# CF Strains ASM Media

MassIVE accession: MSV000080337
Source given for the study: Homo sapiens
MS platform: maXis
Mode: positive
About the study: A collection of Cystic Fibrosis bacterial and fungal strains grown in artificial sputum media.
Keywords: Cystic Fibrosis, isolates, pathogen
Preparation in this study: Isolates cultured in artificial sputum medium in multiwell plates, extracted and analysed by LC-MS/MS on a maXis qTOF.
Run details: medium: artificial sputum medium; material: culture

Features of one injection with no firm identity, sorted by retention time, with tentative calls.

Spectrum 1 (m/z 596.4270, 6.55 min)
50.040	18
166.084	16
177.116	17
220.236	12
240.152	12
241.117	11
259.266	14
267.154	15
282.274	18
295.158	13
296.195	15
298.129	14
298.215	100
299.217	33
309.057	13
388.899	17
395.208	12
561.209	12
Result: Ion formula probably C40H55N2O2+. The selected precursor is its M+1 isotope peak.

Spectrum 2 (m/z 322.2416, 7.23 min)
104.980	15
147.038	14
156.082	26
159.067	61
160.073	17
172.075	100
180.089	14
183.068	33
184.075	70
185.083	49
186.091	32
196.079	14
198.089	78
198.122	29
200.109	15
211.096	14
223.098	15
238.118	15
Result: Unassigned.

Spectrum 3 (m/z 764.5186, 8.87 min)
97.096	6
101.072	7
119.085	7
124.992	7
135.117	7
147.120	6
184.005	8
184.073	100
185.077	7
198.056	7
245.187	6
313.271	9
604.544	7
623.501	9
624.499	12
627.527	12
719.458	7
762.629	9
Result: Ion formula probably C43H75NO8P+. Likely class: Glycerophospholipids. (p = 0.74).
Fragment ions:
  119.085 C9H11+
  135.117 C10H15+
  184.073 C5H15NO4P+
  198.056 C12H8NO2+
  604.544 C42H70NO+

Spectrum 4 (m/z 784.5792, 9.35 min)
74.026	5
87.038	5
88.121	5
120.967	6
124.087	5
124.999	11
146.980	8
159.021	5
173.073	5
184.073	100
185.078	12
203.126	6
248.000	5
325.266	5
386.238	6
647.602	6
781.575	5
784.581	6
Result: Likely formula C44H82NO8P ([M+H]+, ion C44H83NO8P+). Likely class: Glycerophospholipids. (p = 0.74).
Fragment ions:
  124.999 C2H6O4P+
  159.021 C6H8O3P+
  184.073 C5H15NO4P+
  203.126 C10H19O4+
  647.602 C42H79O4+
  784.581 C44H83NO8P+ precursor

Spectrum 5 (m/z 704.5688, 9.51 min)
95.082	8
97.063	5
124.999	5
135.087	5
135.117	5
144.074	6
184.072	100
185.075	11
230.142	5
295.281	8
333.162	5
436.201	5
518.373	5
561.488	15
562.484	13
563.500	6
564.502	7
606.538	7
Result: Tentatively the lipid SM 33:2;O2 (C38H75N2O6P, [M+NH4]+). (p = 0.57).
Fragment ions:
  135.117 C10H15+
  518.373 C26H53N3O5P+

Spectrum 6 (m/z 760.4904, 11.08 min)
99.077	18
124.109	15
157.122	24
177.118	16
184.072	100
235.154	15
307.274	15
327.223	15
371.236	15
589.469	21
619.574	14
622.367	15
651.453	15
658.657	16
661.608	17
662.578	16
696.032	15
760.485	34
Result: Ion formula probably C43H71NO8P+. (p = 0.57).
Fragment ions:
  157.122 C9H17O2+
  184.072 C5H15NO4P+
  235.154 C11H23O5+
  651.453 C41H64O4P+
  760.485 C43H71NO8P+ precursor

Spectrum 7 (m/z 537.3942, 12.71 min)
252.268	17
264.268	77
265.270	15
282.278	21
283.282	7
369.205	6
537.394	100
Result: Ranked ion formulas (unconfirmed): C27H57N2O6S+ (55% of fragment height).
